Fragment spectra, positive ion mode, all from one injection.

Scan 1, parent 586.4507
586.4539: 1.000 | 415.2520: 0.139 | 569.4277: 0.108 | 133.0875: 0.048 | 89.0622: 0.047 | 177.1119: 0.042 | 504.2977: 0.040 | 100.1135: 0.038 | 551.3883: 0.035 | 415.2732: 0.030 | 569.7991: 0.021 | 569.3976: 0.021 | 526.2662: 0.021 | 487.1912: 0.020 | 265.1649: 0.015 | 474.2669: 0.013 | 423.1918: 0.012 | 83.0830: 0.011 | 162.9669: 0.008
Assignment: Ion formula C29H64NO10+; adduct and structure open. This scan alone may not settle the call. Retention time: 1.3 min.

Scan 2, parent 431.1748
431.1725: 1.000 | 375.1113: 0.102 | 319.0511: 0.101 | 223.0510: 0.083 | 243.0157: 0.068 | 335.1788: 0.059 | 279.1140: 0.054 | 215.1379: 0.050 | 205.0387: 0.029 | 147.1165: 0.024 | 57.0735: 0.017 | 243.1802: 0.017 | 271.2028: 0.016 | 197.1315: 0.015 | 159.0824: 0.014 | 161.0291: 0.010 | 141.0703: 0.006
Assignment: By mass alone: 147.1165 C11H15+, 141.0703 C11H9+. No confident formula. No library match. Retention time: 1.3 min.

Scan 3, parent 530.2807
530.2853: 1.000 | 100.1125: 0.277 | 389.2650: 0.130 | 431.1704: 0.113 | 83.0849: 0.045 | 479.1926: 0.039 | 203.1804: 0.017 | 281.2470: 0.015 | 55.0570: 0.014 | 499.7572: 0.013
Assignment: Mass differences fit C2H8NO4P to 389.2650. By mass alone: 100.1125 C6H14N+. No confident formula. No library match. Retention time: 1.4 min.

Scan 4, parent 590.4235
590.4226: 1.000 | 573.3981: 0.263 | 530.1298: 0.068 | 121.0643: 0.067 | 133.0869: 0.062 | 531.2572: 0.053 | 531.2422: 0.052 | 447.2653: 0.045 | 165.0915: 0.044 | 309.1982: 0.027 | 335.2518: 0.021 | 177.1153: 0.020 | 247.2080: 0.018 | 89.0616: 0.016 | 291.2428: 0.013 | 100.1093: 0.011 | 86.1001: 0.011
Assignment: Mass differences fit NH3 to 573.3981. By mass alone: 133.0869 C6H13O3+. Commonly read as 133.0869 (polyethylene glycol unit), though other structures fit. No confident formula. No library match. Retention time: 1.4 min.

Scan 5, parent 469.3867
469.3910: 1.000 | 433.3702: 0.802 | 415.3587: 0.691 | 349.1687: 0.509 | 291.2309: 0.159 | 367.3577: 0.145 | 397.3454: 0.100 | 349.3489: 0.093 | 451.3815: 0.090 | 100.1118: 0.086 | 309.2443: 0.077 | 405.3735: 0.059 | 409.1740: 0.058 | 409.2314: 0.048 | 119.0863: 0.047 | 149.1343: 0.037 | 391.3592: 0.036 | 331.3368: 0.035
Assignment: Likely formula C28H52O5 ([M+H]+, ion C28H53O5+). Retention time: 1.4 min.
Fragment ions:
119.0863 = C9H11+
309.2443 = C19H33O3+
331.3368 = C24H43+
349.3489 = C24H45O+
367.3577 = C24H47O2+
391.3592 = C26H47O2+ (loss of C2H6O3)
405.3735 = C27H49O2+ (loss of CH2O2 + H2O)
415.3587 = C28H47O2+ (loss of 3 H2O)
433.3702 = C28H49O3+ (loss of 2 H2O)
451.3815 = C28H51O4+ (loss of H2O)
469.3910 = C28H53O5+ (precursor)

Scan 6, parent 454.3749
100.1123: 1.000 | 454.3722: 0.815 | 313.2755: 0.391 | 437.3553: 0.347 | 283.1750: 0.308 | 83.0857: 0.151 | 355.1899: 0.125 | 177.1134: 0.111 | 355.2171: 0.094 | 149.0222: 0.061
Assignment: Ion formula probably C23H52NO7+. This scan alone may not settle the call. Retention time: 1.4 min.
Fragment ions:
83.0857 = C6H11+
177.1134 = C8H17O4+
283.1750 = C12H27O7+
454.3722 = C23H52NO7+ (precursor)

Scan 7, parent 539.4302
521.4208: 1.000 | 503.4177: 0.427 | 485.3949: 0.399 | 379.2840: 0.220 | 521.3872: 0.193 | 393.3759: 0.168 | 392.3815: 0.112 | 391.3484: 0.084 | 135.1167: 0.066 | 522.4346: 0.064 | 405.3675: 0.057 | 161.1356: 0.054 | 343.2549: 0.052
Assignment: Ion formula probably C32H59O6+. Retention time: 1.5 min.
Fragment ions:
135.1167 = C10H15+
379.2840 = C23H39O4+
393.3759 = C26H49O2+
521.4208 = C32H57O5+ (loss of H2O)
Possible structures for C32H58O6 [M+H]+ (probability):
13,20-dioxodotriacontanedioic acid, O=C(O)CCCCCCCCCCCC(=O)CCCCCCC(=O)CCCCCCCCCCCC(=O)O: 0.13
something else: 0.87

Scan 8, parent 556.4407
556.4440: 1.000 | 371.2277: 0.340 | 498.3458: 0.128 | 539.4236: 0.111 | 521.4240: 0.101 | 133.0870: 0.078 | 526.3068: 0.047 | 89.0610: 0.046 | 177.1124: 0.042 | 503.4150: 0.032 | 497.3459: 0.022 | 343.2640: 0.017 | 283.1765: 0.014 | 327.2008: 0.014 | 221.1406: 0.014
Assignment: Tentatively Octaethylene glycol monododecyl ether, CCCCCCCCCCCCOCCOCCOCCOCCOCCOCCOCCOCCO or a related isomer (C28H58O9, [M+NH4]+). Retention time: 1.5 min.
Fragment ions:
89.0610 = C4H9O2+
133.0870 = C6H13O3+
177.1124 = C8H17O4+
283.1765 = C12H27O7+
327.2008 = C14H31O8+
371.2277 = C16H35O9+
556.4440 = C28H62NO9+ (precursor)
Possible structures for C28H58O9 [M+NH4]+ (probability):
Octaethylene glycol monododecyl ether, CCCCCCCCCCCCOCCOCCOCCOCCOCCOCCOCCOCCO: 0.60
CCCCCCCCCCC(C)OCCOCCOCCOCCOCCOCCOCCOCCO (in silico): 0.03
something else: 0.37

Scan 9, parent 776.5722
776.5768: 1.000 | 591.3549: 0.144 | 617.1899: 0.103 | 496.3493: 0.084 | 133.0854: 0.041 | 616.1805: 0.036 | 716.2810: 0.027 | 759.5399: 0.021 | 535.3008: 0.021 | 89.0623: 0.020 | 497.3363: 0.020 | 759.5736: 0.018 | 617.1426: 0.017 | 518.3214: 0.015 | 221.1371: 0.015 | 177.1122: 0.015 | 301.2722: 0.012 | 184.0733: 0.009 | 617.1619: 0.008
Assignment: Ion formula probably C38H82NO14+. The call may need more than this one scan. Retention time: 1.5 min.

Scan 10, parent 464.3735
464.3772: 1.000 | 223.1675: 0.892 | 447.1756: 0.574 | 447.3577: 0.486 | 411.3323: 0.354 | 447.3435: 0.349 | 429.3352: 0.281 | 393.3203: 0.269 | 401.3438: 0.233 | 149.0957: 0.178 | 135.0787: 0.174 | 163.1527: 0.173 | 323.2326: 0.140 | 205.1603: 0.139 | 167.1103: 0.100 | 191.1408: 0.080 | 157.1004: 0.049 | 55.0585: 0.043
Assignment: Ion formula C28H50NO4+; adduct and structure open. This scan alone may not settle the call. Retention time: 1.6 min.

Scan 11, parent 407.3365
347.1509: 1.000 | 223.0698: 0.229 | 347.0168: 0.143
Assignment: Ion formula probably C22H47O6+. This scan alone may not settle the call. Some main peaks are unassigned, so the spectrum may be mixed. Retention time: 1.7 min.

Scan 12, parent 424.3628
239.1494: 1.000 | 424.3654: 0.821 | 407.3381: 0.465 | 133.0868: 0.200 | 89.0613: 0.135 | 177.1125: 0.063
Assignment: [M+NH4]+ of C22H46O6; probably Laureth-5, CCCCCCCCCCCCOCCOCCOCCOCCOCCO or a near isomer. Likely class: Organooxygen compounds. Retention time: 1.7 min.
Fragment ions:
239.1494 = C10H23O6+
407.3381 = C22H47O6+ (loss of NH3)
424.3654 = C22H50NO6+ (precursor)
Possible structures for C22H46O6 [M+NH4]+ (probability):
Laureth-5, CCCCCCCCCCCCOCCOCCOCCOCCOCCO: 0.78
CCCCCCCCCCC(C)OCCOCCOCCOCCOCCO: 0.04
something else: 0.18

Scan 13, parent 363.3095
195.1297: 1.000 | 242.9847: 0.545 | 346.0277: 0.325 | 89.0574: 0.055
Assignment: Ion formula C20H43O5+; adduct and structure open. This scan alone may not settle the call. Retention time: 1.7 min.

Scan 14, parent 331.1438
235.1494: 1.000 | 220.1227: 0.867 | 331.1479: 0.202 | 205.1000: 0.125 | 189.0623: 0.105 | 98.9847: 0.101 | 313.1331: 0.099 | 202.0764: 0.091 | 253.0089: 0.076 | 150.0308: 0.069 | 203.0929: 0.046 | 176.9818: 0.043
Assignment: Candidate ion formulas, none certain: C13H23N4O4S+, score 0.09. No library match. Retention time: 1.9 min.

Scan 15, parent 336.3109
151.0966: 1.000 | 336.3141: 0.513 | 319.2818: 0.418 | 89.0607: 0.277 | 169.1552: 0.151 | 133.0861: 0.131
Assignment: [M+NH4]+ of C18H38O4; probably Triethylene Glycol Monododecyl Ether, CCCCCCCCCCCCOCCOCCOCCO or a near isomer. Retention time: 1.9 min.
Fragment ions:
151.0966 = C6H15O4+
336.3141 = C18H42NO4+ (precursor)
Possible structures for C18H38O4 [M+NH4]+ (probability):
Triethylene Glycol Monododecyl Ether, CCCCCCCCCCCCOCCOCCOCCO: 0.80
2-[2-[2-(10-methylundecoxy)ethoxy]ethoxy]ethanol, CC(C)CCCCCCCCCOCCOCCOCCO: 0.03
something else: 0.17

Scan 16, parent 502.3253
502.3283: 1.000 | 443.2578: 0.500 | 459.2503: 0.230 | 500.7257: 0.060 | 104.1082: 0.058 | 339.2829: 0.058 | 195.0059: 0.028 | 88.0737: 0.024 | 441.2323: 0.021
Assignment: Ion formula probably C24H50NNaO6P+. This scan alone may not settle the call. Retention time: 1.9 min.

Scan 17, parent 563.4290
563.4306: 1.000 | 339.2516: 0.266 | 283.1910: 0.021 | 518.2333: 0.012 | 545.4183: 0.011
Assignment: Ion formula probably C32H60NaO6+. Retention time: 1.9 min.
Fragment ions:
283.1910 = C16H27O4+
339.2516 = C18H36NaO4+
545.4183 = C32H58NaO5+ (loss of H2O)
563.4306 = C32H60NaO6+ (precursor)

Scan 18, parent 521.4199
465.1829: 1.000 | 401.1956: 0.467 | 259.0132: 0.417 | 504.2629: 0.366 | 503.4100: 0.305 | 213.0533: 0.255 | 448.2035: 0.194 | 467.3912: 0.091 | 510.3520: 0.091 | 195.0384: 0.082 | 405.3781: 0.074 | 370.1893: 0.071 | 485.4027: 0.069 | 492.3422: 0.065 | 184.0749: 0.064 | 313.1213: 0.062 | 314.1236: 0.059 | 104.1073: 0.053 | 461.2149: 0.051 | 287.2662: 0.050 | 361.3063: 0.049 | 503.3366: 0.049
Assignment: Ion formula probably C32H57O5+. Some main peaks are unassigned, so the spectrum may be mixed. Retention time: 1.9 min.

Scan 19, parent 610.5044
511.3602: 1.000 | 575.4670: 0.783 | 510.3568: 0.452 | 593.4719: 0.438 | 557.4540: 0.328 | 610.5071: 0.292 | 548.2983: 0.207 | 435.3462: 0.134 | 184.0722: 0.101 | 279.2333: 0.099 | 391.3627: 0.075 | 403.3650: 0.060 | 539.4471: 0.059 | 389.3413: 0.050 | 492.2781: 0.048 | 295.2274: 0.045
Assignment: Ion formula probably C36H68NO6+. Another ion of the same compound would help confirm this. Retention time: 1.9 min.

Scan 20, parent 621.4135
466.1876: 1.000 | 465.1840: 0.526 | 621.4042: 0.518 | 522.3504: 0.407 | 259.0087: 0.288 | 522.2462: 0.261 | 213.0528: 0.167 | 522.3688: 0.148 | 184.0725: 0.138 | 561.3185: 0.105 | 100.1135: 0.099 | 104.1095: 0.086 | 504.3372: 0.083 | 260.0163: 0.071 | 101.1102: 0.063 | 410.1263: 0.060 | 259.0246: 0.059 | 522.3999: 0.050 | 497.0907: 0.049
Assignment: Ion formula probably C32H62O9P+. Another ion of the same compound would help confirm this. Retention time: 1.9 min.

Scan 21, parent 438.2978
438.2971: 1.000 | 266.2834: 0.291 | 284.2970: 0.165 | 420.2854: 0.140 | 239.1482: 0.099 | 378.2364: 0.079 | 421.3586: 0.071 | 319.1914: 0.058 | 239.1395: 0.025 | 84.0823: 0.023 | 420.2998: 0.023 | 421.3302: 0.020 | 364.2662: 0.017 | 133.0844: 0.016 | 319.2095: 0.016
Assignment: Ion formula C21H45NO6P+; adduct and structure open. This scan alone may not settle the call. Retention time: 1.9 min.

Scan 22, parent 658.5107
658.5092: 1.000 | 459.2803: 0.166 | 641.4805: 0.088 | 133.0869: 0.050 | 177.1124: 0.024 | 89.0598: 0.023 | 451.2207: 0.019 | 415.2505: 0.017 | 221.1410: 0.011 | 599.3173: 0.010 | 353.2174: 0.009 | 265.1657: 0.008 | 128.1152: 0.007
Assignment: Ion formula probably C33H72NO11+. Retention time: 2.0 min.
Fragment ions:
89.0598 = C4H9O2+
133.0869 = C6H13O3+
177.1124 = C8H17O4+
265.1657 = C12H25O6+
353.2174 = C16H33O8+
459.2803 = C20H43O11+
658.5092 = C33H72NO11+ (precursor)
Possible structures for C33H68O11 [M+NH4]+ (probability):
CCCCCCCCCCCC(C)OCCOCCOCCOCCOCCOCCOCCOCCOCCOCCO: 0.28
C13-Alcohol-10-ethoxylate, CCCCCCCCCCCCCOCCOCCOCCOCCOCCOCCOCCOCCOCCOCCO: 0.10
something else: 0.62

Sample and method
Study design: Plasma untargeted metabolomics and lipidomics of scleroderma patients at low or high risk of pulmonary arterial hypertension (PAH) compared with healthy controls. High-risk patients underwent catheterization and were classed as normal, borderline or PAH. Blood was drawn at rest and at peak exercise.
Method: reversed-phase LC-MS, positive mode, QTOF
Run type: pooled QC
Dataset: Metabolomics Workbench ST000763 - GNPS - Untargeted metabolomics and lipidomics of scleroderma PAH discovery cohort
